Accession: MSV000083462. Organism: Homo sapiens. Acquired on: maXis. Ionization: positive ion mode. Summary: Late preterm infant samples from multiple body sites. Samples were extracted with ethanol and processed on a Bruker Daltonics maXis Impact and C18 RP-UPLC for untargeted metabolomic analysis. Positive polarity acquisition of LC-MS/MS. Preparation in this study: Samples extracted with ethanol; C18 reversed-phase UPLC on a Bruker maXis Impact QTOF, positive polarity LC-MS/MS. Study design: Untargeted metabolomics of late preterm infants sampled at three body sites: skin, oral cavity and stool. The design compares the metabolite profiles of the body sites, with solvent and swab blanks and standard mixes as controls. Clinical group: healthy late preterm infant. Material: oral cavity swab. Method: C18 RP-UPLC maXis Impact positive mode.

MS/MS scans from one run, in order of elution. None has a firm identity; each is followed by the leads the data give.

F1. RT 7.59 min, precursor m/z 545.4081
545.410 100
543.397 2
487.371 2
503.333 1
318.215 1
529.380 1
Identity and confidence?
Best ion formula, uncertain: C28H58NaO8+. This ion alone may not settle the call.

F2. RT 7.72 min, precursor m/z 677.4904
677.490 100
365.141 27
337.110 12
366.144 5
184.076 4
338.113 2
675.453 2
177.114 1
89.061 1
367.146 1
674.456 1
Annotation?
Best ion formula, uncertain: C34H70NaO11+. This ion alone may not settle the call.

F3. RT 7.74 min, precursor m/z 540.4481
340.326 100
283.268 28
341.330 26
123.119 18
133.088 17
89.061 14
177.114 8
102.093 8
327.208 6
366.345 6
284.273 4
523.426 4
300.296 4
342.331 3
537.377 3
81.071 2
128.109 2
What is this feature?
Best ion formula, uncertain: C28H62NO8+. A better scan would help confirm this.

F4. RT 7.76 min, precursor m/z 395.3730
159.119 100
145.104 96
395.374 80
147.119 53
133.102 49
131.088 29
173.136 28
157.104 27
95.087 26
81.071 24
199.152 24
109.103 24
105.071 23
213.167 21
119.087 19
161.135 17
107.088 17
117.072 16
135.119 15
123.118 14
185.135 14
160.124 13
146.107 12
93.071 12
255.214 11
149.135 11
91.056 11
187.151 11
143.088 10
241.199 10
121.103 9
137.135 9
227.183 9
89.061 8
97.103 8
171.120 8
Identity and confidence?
C29H47+; most likely C29H50O2 as [M+H-2H2O]+. No structure assigned. Likely class: Steroids and steroid derivatives. Estimated probability 0.90.
Fragment ions: 81.071 C6H9+ | 91.056 C7H7+ | 93.071 C7H9+ | 95.087 C7H11+ | 97.103 C7H13+ | 105.071 C8H9+ | 107.088 C8H11+ | 109.103 C8H13+ | 117.072 C9H9+ | 119.087 C9H11+ | 121.103 C9H13+ | 123.118 C9H15+ | 131.088 C10H11+ | 133.102 C10H13+ | 135.119 C10H15+ | 137.135 C10H17+ | 143.088 C11H11+ | 145.104 C11H13+ | 147.119 C11H15+ | 149.135 C11H17+ | 159.119 C12H15+ | 161.135 C12H17+ | 171.120 C13H15+ | 185.135 C14H17+ | 187.151 C14H19+ | 213.167 C16H21+ | 227.183 C17H23+ | 241.199 C18H25+ | 255.214 C19H27+ | 395.374 C29H47+ (precursor)

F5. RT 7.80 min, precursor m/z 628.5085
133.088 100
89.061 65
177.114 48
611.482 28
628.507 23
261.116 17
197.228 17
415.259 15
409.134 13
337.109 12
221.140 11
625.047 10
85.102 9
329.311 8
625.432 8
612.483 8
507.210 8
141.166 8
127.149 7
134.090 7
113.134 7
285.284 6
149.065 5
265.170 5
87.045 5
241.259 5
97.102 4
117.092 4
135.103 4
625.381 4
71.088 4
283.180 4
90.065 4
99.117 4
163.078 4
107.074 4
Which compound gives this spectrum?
C32H70NO10+; most likely C32H66O10 as [M+NH4]+. No structure assigned. Likely class: Organooxygen compounds. A better scan would help confirm this. Estimated probability 0.81.
Candidates for C32H66O10 [M+NH4]+, with the chance of each: CCCCCCCCCCCCCCOCCOCCOCCOCCOCCOCCOCCOCCOCCO, p=0.36 | none of these, p=0.64
Fragment ions: 85.102 C6H13+ | 87.045 C4H7O2+ | 89.061 C4H9O2+ | 97.102 C7H13+ | 113.134 C8H17+ | 117.092 C6H13O2+ | 127.149 C9H19+ | 133.088 C6H13O3+ | 135.103 C6H15O3+ | 141.166 C10H21+ | 177.114 C8H17O4+ | 197.228 C14H29+ | 221.140 C10H21O5+ | 415.259 C18H39O10+ | 611.482 C32H67O10+ | 628.507 C32H70NO10+ (precursor)

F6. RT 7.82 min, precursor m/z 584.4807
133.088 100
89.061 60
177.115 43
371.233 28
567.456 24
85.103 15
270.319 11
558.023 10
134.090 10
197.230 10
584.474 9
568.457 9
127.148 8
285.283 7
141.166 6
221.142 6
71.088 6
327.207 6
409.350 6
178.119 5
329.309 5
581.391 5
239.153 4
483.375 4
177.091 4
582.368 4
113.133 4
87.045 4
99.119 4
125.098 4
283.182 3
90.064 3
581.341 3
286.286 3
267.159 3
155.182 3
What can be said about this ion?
Best ion formula, uncertain: C30H66NO9+. A better scan would help confirm this. Estimated probability 0.81.
Fragment ions: 71.088 C5H11+ | 85.103 C6H13+ | 89.061 C4H9O2+ | 113.133 C8H17+ | 127.148 C9H19+ | 133.088 C6H13O3+ | 141.166 C10H21+ | 177.091 C11H13O2+ | 270.319 C18H40N+ | 285.283 C18H37O2+ | 371.233 C16H35O9+ | 567.456 C30H63O9+ | 584.474 C30H66NO9+ (precursor)

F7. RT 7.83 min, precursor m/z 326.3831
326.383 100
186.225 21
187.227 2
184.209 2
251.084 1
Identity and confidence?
Tentatively Didecyl-dimethylammonium, CCCCCCCCCC[N+](C)(C)CCCCCCCCCC or a related isomer (C22H48N, [M]+). Likely class: Organonitrogen compounds. A better scan would help confirm this. Estimated probability 0.66.
Candidates for C22H48N [M]+, with the chance of each: Didecyl-dimethylammonium, CCCCCCCCCC[N+](C)(C)CCCCCCCCCC, p=0.66 | dimethyl-bis(8-methylnonyl)azanium, CC(C)CCCCCCC[N+](C)(C)CCCCCCCC(C)C, p=0.03 | none of these, p=0.31
Fragment ions: 184.209 C12H26N+ | 186.225 C12H28N+ | 326.383 C22H48N+ (precursor)

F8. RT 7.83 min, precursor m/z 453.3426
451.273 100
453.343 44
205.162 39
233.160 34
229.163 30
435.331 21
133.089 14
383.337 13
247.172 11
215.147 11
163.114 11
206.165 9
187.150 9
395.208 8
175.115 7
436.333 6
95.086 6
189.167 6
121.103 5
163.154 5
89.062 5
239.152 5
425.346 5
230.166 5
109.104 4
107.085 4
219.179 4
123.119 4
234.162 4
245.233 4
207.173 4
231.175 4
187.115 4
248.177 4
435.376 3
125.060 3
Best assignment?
Mass differences fit H2O to 435.331. Small ions: 121.103 C9H13+, 89.062 C4H9O2+.

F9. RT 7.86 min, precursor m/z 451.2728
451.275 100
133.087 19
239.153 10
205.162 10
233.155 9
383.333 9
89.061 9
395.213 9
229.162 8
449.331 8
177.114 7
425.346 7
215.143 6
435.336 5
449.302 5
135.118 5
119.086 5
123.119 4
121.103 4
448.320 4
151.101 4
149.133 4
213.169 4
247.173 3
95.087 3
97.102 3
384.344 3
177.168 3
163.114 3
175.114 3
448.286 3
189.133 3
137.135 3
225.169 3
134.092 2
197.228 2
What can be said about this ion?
Best ion formula, uncertain: C25H39O7+. Estimated probability 0.56.
Candidates for C25H38O7 [M+H]+, with the chance of each: Laserpitin, CC=C(C)C(=O)OC1CC(C)(O)C(=O)C(OC(=O)C(C)=CC)C2(C)CCC(O)(C(C)C)C12, p=0.39 | none of these, p=0.61
Fragment ions: 95.087 C7H11+ | 97.102 C7H13+ | 119.086 C9H11+ | 121.103 C9H13+ | 123.119 C9H15+ | 135.118 C10H15+ | 149.133 C11H17+ | 163.114 C11H15O+ | 175.114 C12H15O+ | 197.228 C14H29+ | 205.162 C14H21O+ | 215.143 C15H19O+ | 229.162 C16H21O+ | 233.155 C15H21O2+ | 247.173 C16H23O2+ | 395.213 C21H31O7+ | 451.275 C25H39O7+ (precursor)

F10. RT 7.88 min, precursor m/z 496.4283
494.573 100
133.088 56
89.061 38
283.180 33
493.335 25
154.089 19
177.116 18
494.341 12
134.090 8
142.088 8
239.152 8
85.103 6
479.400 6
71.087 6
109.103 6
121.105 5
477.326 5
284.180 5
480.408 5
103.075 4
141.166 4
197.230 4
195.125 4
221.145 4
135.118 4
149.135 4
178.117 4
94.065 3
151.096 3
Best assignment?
Best ion formula, uncertain: C26H58NO7+. A better scan would help confirm this.

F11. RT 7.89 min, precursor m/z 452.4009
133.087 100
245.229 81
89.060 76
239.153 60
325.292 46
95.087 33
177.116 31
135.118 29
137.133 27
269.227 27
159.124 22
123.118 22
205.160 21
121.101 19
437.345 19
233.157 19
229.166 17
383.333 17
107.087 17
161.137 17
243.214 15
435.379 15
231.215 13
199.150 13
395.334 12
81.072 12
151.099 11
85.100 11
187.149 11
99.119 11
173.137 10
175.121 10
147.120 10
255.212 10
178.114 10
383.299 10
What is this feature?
Best ion formula, uncertain: C24H54NO6+. A better scan would help confirm this. Estimated probability 0.64.
Candidates for C24H50O6 [M+NH4]+, with the chance of each: CCCCCCCCCCCCCCOCCOCCOCCOCCOCCO, p=0.40 | none of these, p=0.60
Fragment ions: 81.072 C6H9+ | 85.100 C6H13+ | 95.087 C7H11+ | 99.119 C7H15+ | 107.087 C8H11+ | 121.101 C9H13+ | 123.118 C9H15+ | 135.118 C10H15+ | 137.133 C10H17+ | 187.149 C14H19+ | 199.150 C15H19+ | 205.160 C14H21O+ | 243.214 C18H27+ | 245.229 C18H29+

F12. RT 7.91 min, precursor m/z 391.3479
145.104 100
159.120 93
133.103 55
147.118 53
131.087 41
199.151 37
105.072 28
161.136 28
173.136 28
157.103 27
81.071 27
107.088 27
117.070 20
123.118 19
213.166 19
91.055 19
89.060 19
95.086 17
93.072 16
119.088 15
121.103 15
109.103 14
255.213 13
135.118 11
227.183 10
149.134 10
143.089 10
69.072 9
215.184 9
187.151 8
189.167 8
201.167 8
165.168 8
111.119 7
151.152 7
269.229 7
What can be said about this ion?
Small ions: 149.134 C11H17+, 123.118 C9H15+, 121.103 C9H13+, 111.119 C8H15+, 109.103 C8H13+, 89.060 C4H9O2+, 81.071 C6H9+. Commonly read as 89.060 (polyethylene glycol unit), though other structures fit.

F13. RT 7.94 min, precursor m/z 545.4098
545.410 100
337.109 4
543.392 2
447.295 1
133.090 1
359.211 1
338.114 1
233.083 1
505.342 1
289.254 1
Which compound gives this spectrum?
Best ion formula, uncertain: C28H58NaO8+. This ion alone may not settle the call.

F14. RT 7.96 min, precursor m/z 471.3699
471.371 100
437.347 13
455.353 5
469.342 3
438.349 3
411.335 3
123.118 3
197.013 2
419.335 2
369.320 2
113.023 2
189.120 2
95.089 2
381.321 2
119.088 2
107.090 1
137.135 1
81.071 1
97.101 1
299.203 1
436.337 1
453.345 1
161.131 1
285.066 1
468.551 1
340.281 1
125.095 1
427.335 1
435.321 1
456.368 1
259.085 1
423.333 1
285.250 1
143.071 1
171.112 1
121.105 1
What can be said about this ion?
Small ions: 137.135 C10H17+, 97.101 C7H13+, 81.071 C6H9+.

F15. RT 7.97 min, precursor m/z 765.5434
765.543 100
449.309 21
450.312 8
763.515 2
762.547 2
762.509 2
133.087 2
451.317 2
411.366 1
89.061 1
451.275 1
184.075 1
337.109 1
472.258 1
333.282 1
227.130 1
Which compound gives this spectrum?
Best ion formula, uncertain: C42H79NaO8P+. This ion alone may not settle the call.

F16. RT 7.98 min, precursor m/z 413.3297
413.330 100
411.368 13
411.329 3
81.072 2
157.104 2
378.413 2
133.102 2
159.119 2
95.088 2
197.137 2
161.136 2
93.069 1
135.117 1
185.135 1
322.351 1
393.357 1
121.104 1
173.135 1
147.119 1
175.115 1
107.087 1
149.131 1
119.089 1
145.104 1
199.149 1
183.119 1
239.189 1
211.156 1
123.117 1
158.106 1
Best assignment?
Small ions: 107.087 C8H11+, 81.072 C6H9+.
